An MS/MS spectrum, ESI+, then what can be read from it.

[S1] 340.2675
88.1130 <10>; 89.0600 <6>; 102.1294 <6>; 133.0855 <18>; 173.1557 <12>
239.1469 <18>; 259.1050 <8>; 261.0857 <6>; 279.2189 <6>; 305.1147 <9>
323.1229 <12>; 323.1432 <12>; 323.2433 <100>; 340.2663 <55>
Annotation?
Small ions: 89.0600 C4H9O2+, 88.1130 C5H14N+. Observed at 0.5 min.

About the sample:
Organism or sample type: Rattus norvegicus
Sex: Female
Treatment: untrained control
Strain: high responder to training (HRT)
Method: RP LC-QTOF
Material: plasma
Time: 106 week of age
Study: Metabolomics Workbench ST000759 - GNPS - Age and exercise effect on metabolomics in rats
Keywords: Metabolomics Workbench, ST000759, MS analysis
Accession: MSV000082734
